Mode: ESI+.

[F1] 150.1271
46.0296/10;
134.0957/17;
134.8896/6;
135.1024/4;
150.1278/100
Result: Composition C10H16N+; not identified further. Eluted at 18.2 min.

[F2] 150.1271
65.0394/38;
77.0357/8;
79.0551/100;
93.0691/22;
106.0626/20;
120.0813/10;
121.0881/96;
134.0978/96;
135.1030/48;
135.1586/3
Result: Composition C10H16N+; not identified further. This scan alone may not settle the call. Eluted at 18.2 min.

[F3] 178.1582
42.0335/8 C2H4N+;
51.0231/13 C4H3+;
77.0380/27 C6H5+;
80.0470/14;
93.0694/5 C7H9+ (loss of C5H11N);
107.0723/9;
123.0680/15;
133.0887/10;
134.0963/100 C9H12N+ (loss of C3H8);
149.1175/11
Result: Ion C12H20N+, likely [M+H]+ of C12H19N; structure open. (p = 0.78). Eluted at 18.2 min.

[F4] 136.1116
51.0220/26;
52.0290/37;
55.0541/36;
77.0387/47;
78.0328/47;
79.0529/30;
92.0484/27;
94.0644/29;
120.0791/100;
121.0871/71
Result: Composition C9H14N+; not identified further. This scan alone may not settle the call. Eluted at 18.3 min.

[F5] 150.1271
121.0880/32 C8H11N+•;
121.1296/1;
150.1278/100 precursor
Result: Composition C10H16N+; not identified further. This scan alone may not settle the call. (p = 0.92). Eluted at 18.3 min.

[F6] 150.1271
42.0352/26;
77.0392/18 C6H5+ (loss of C4H11N);
79.0542/100 C6H7+ (loss of C4H9N);
93.0707/66;
94.0646/60 C6H8N+ (loss of C4H8);
106.0657/31 C7H8N+ (loss of C3H8);
118.0649/45;
120.0798/95 C8H10N+ (loss of C2H6);
121.0898/36;
134.0965/40 C9H12N+ (loss of CH4)
Result: Composition C10H16N+; not identified further. This scan alone may not settle the call. (p = 0.97). Eluted at 18.3 min.

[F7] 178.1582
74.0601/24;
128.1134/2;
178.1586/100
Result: Ion formula probably C12H20N+. This scan alone may not settle the call. Eluted at 18.3 min.

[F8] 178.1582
134.0955/8 C9H12N+ (loss of C3H8);
148.8127/7;
149.1191/17 C10H15N+•;
163.1366/12;
178.1594/100 precursor
Result: Ion C12H20N+, likely [M+H]+ of C12H19N; structure open. (p = 0.83). Eluted at 18.3 min.

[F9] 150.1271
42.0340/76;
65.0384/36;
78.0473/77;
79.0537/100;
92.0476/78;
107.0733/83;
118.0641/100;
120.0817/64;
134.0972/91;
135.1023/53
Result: Composition C10H16N+; not identified further. Eluted at 18.3 min.

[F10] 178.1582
91.0534/19 C7H7+ (loss of C5H13N);
91.0852/1;
91.1036/2;
93.1170/1;
134.0965/26 C9H12N+ (loss of C3H8);
134.1561/1;
149.1204/10 C10H15N+•;
162.1285/7;
178.1579/100 precursor
Result: Ion C12H20N+, likely [M+H]+ of C12H19N; structure open. This scan alone may not settle the call. (p = 0.88). Eluted at 18.3 min.

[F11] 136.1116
79.0527/16;
94.0635/14;
121.0888/80 C8H11N+•;
121.1295/1;
121.1474/2;
122.0923/10;
134.0951/19;
136.1105/100 precursor
Result: Composition C9H14N+; not identified further. This scan alone may not settle the call. (p = 0.98). Eluted at 18.4 min.

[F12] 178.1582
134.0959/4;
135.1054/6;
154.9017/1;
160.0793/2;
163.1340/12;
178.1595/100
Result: Ion formula probably C12H20N+. Eluted at 18.4 min.

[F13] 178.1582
77.0387/29 C6H5+;
91.0542/26 C7H7+ (loss of C5H13N);
119.0722/40;
119.1136/3;
120.0810/47 C8H10N+ (loss of C4H10);
120.1076/4;
133.0881/79;
134.0962/100 C9H12N+ (loss of C3H8);
163.1358/57 C11H17N+•;
163.1853/2
Result: Ion C12H20N+, likely [M+H]+ of C12H19N; structure open. (p = 0.75). Eluted at 18.4 min.
Ranked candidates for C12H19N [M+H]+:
- 5-ethyl-N-methyl-2-propan-2-ylaniline, CCc1ccc(C(C)C)c(NC)c1, p=0.11
- 4-methyl-2,6-dipropylpyridine, CCCc1cc(C)cc(CCC)n1, p=0.06
- N,N,4-trimethyl-3-propan-2-ylaniline, Cc1ccc(N(C)C)cc1C(C)C, p=0.03
- none of these, p=0.80

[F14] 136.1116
67.0531/17 C5H7+ (loss of C4H7N);
79.0530/8;
93.0682/2;
106.0625/7;
107.0718/5;
120.0819/4;
120.8326/3;
121.0881/100 C8H11N+•;
121.1316/2;
136.1121/85 precursor
Result: Composition C9H14N+; not identified further. This scan alone may not settle the call. (p = 0.98). Eluted at 18.5 min.

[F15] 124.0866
42.0328/100 C2H4N+ (loss of C4H6N2);
42.0652/2;
66.0320/6;
77.0379/4;
83.0599/76 C4H7N2+ (loss of C2H3N);
83.0949/3;
107.0590/17;
124.0864/64 precursor
Result: Composition C6H10N3+; not identified further. This scan alone may not settle the call. (p = 0.98). Eluted at 18.5 min.

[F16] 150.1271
107.0717/3;
121.0883/76 C8H11N+•;
121.1473/1;
135.1025/68;
135.1664/2;
150.1271/100 precursor
Result: Composition C10H16N+; not identified further. This scan alone may not settle the call. (p = 0.97). Eluted at 18.6 min.

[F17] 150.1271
42.0330/82 C2H4N+;
77.0383/51 C6H5+ (loss of C4H11N);
79.0530/100;
79.0871/7;
94.0596/54;
106.0669/43;
119.0721/38;
120.0805/42 C8H10N+ (loss of C2H6);
121.0876/60 C8H11N+•;
134.0965/62 C9H12N+ (loss of CH4)
Result: Composition C10H16N+; not identified further. (p = 1.00). Eluted at 18.6 min.

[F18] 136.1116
65.0379/43 C5H5+ (loss of C4H9N);
77.0389/42 C6H5+ (loss of C3H9N);
79.0548/34 C6H7+ (loss of C3H7N);
80.0492/27 C5H6N+ (loss of C4H8);
92.0491/54 C6H6N+ (loss of C3H8);
93.0573/24 C6H7N+•;
103.0532/30;
106.0641/60 C7H8N+ (loss of C2H6);
120.0799/100 C8H10N+ (loss of CH4);
121.0872/46 C8H11N+•
Result: Composition C9H14N+; not identified further. This scan alone may not settle the call. (p = 0.98). Eluted at 18.6 min.

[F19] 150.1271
105.0683/7;
121.0884/12 C8H11N+•;
150.1276/100 precursor
Result: Composition C10H16N+; not identified further. This scan alone may not settle the call. (p = 0.97). Eluted at 18.6 min.

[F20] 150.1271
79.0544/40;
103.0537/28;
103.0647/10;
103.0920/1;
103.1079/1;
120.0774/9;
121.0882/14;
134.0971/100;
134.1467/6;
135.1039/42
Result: Composition C10H16N+; not identified further. This scan alone may not settle the call. Eluted at 18.7 min.

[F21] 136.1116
53.0382/26 C4H5+ (loss of C5H9N);
55.0537/21 C4H7+ (loss of C5H7N);
65.0374/19 C5H5+ (loss of C4H9N);
77.0385/22 C6H5+ (loss of C3H9N);
79.0542/58 C6H7+ (loss of C3H7N);
81.0558/16;
92.0476/13;
118.0687/21;
120.0816/100;
121.0876/39
Result: Composition C9H14N+; not identified further. This scan alone may not settle the call. (p = 0.98). Eluted at 18.7 min.

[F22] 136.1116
51.0212/55;
65.0371/34;
67.0544/13 C5H7+ (loss of C4H7N);
77.0385/39 C6H5+ (loss of C3H9N);
79.0534/56 C6H7+ (loss of C3H7N);
102.0451/20;
103.0517/16;
106.0636/94;
120.0802/100 C8H10N+ (loss of CH4);
121.0876/87 C8H11N+•
Result: Composition C9H14N+; not identified further. This scan alone may not settle the call. (p = 0.98). Eluted at 18.7 min.

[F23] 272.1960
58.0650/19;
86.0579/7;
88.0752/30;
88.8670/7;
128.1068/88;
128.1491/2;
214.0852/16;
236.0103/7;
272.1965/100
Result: Small ions: 128.1068 C7H14NO+, 88.0752 C4H10NO+, 58.0650 C3H8N+. Formula candidates: C13H26N3O3+ (score 0.38, explains 59%). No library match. Eluted at 18.7 min.

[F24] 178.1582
91.0540/5 C7H7+ (loss of C5H13N);
117.0688/8;
120.0782/12;
134.0965/100 C9H12N+ (loss of C3H8);
134.1361/3;
134.1582/2;
136.1109/12 C9H14N+ (loss of C3H6);
149.1197/8
Result: Ion C12H20N+, likely [M+H]+ of C12H19N; structure open. (p = 0.86). Eluted at 18.8 min.

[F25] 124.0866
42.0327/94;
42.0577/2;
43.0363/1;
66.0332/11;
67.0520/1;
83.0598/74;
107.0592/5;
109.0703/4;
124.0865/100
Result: Composition C6H10N3+; not identified further. This scan alone may not settle the call. Eluted at 18.8 min.

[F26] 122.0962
41.0380/25 C3H5+ (loss of C5H7N);
51.0220/25 C4H3+ (loss of C4H9N);
53.0369/40;
66.0454/32;
67.0403/26;
77.0378/100 C6H5+ (loss of C2H7N);
78.0330/27 C5H4N+ (loss of C3H8);
79.0530/41;
106.0647/52 C7H8N+ (loss of CH4);
120.0783/21
Result: Ion C8H12N+, likely [M+H]+ of C8H11N; structure open. This scan alone may not settle the call. (p = 0.93). Eluted at 18.8 min.
Ranked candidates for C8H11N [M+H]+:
- 2,4,6-Trimethylpyridine, Cc1cc(C)nc(C)c1, p=0.28
- 2,3,5-Trimethylpyridine, Cc1cnc(C)c(C)c1, p=0.08
- 2,3,6-trimethylpyridine, Cc1ccc(C)c(C)n1, p=0.08
- 2,4,5-trimethylpyridine, Cc1cc(C)c(C)cn1, p=0.03
- none of these, p=0.53

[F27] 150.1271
77.0377/36 C6H5+ (loss of C4H11N);
79.0543/54 C6H7+ (loss of C4H9N);
91.0521/16;
92.0569/25;
93.0561/25 C6H7N+•;
93.0686/28 C7H9+ (loss of C3H7N);
120.0819/35;
121.0884/100 C8H11N+•;
134.0962/93 C9H12N+ (loss of CH4);
135.1039/54 C9H13N+•
Result: Composition C10H16N+; not identified further. This scan alone may not settle the call. (p = 0.97). Eluted at 18.8 min.

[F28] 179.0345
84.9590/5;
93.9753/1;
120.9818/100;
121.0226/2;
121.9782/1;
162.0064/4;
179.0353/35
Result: Likely inorganic or metal-containing ion. (p = 0.65). Eluted at 18.9 min.

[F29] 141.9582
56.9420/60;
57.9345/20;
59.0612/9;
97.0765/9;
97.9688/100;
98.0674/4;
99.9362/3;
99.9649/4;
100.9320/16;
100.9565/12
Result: Likely inorganic or metal-containing ion. (p = 0.80). Eluted at 18.9 min.

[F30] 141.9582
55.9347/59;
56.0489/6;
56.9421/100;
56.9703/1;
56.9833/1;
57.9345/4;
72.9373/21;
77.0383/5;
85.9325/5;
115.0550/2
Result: Likely inorganic or metal-containing ion. (p = 0.80). Eluted at 18.9 min.

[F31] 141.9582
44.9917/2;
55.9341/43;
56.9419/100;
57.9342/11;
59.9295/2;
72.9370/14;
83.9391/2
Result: Likely inorganic or metal-containing ion. (p = 0.80). Eluted at 18.9 min.

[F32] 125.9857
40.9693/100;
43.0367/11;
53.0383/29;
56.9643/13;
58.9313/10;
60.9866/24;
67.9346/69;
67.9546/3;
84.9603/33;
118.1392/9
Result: Likely inorganic or metal-containing ion. (p = 0.80). Eluted at 18.9 min.

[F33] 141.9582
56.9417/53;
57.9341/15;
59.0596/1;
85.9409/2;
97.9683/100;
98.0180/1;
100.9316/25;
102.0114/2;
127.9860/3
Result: Likely inorganic or metal-containing ion. (p = 0.80). Eluted at 18.9 min.

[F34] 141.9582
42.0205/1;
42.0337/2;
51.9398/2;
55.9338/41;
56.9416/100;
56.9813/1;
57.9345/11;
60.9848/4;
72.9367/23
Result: Likely inorganic or metal-containing ion. (p = 0.80). Eluted at 18.9 min.

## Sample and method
Organism or sample type: Aspergillus section Flavi
Acquired on: Agilent Quadrupole Time-of-Flight LC/MS
Material: agar culture plugs
Medium: Czapek yeast agar (CYA)
Extract: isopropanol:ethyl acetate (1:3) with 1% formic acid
Time: 7 days
Study: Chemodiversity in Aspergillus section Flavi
